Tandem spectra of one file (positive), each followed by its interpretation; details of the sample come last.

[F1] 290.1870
{"peaks": {"59.9883": 5,"70.0659": [22, "C4H8N+"],"120.0810": [11, "C8H10N+"],"238.2173": 8,"245.1290": [100, "C14H17N2O2+ loss of C2H7N"]}}
Call: Ion formula probably C16H24N3O2+. Confidence 0.61. Observed at 317 s.

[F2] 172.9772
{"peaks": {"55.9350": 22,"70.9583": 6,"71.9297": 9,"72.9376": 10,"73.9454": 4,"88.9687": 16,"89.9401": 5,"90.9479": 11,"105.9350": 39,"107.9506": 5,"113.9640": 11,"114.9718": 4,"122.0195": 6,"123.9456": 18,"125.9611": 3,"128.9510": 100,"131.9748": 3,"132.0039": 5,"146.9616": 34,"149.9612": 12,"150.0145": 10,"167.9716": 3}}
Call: Reads as inorganic or metal-containing ion. Confidence 0.80. Observed at 91 s.

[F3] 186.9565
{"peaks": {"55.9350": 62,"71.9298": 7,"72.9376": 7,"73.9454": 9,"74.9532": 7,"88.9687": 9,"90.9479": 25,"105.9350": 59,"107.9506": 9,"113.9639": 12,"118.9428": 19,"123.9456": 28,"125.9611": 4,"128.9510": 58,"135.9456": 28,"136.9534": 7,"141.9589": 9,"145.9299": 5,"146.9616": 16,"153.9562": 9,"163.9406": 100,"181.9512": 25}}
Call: Reads as inorganic or metal-containing ion. Confidence 0.80. Observed at 901 s.

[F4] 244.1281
{"peaks": {"70.0656": [100, "C4H8N+"],"72.0812": 3,"83.0606": 3,"84.0447": [5, "C4H6NO+"],"84.0811": [20, "C5H10N+"],"86.0967": [11, "C5H12N+"],"112.0507": [23, "C4H6N3O+"],"116.0709": [9, "C5H10NO2+"],"127.0868": [37, "C6H11N2O+"],"129.1025": [9, "C6H13N2O+"],"130.0502": [11, "C5H8NO3+"],"130.0865": 3,"147.0767": [29, "C5H11N2O3+ loss of C5H7NO"],"147.1132": [4, "C6H15N2O2+ loss of C4H3NO2"],"155.0818": [22, "C7H11N2O2+ loss of C3H7NO2"],"185.0924": [12, "C8H13N2O3+ loss of C2H5NO"],"187.1080": [10, "C8H15N2O3+ loss of C2H3NO"],"203.0529": 4,"209.0920": 3,"226.1190": [10, "C10H16N3O3+ loss of H2O"],"227.1021": 15,"244.1305": [34, "C10H18N3O4+ (precursor)"]}}
Call: Likely formula C10H17N3O4 ([M+H]+, ion C10H18N3O4+). Confidence 0.83. Observed at 48 s.

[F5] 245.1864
{"peaks": {"69.0704": 2,"70.0656": [6, "C4H8N+"],"86.0967": [100, "C5H12N+"],"116.0710": 3,"132.0658": [11, "C5H10NO3+"],"132.1020": [4, "C6H14NO2+"],"181.0975": 12,"245.1863": [6, "C12H25N2O3+ (precursor)"]}}
Call: Tentatively H-Leu-Ile-OH, CCC(C)C(NC(=O)C(N)CC(C)C)C(=O)O or a related isomer (C12H24N2O3, [M+H]+). Likely class: Carboxylic acids and derivatives. Confidence 0.56. Observed at 58 s.

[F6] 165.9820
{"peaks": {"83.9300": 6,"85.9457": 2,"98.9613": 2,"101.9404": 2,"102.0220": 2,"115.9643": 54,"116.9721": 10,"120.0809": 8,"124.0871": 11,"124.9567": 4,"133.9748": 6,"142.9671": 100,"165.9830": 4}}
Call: Reads as inorganic or metal-containing ion. Confidence 0.80. Observed at 855 s.

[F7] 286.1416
{"peaks": {"70.0656": [67, "C4H8N+"],"72.0812": 2,"86.0967": [8, "C5H12N+"],"116.0708": [34, "C5H10NO2+"],"127.0868": [100, "C6H11N2O+"],"132.0658": [5, "C5H10NO3+"],"143.1181": [12, "C7H15N2O+"],"155.0818": [50, "C7H11N2O2+"],"229.1196": 2,"229.1551": 4}}
Call: [M+H]+ of C12H19N3O5; probably Glycyl-prolyl-hydroxyproline, NCC(=O)N1CCCC1C(=O)N1CC(O)CC1C(=O)O or a near isomer. Confidence 0.76. Observed at 54 s.
Ranked candidates for C12H19N3O5 [M+H]+: Glycyl-prolyl-hydroxyproline, NCC(=O)N1CCCC1C(=O)N1CC(O)CC1C(=O)O 0.76; Gly-Pro-Hyp, NCC(=O)N1CCCC1C(=O)N1CCC(O)C1C(=O)O 0.03; other 0.21

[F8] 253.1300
{"peaks": {"70.0656": [8, "C4H8N+"],"72.0812": 2,"83.0606": 2,"84.0447": 2,"84.0810": 3,"86.0967": 2,"110.0714": [100, "C5H8N3+"],"116.0708": [12, "C5H10NO2+"],"129.1023": 3,"138.0666": [4, "C6H8N3O+"],"156.0772": [17, "C6H10N3O2+ loss of C5H7NO"],"166.0619": 2,"235.1194": [68, "C11H15N4O2+ loss of H2O"],"253.1307": [17, "C11H17N4O3+ (precursor)"]}}
Call: Tentatively Histidylproline, NC(Cc1c[nH]cn1)C(=O)N1CCCC1C(=O)O or a related isomer (C11H16N4O3, [M+H]+). Confidence 0.54. Observed at 46 s.
Ranked candidates for C11H16N4O3 [M+H]+: Histidylproline, NC(Cc1c[nH]cn1)C(=O)N1CCCC1C(=O)O 0.54; Pro-His, O=C(O)C(Cc1cnc[nH]1)NC(=O)C1CCCN1 0.03; other 0.43

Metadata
Source: Parabacteroides distasonis
Acquired on: Q Exactive
Method: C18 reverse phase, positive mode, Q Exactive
Time: 48 h
Extract: methanol-water (1:1)
Setting: anaerobic culture
Medium: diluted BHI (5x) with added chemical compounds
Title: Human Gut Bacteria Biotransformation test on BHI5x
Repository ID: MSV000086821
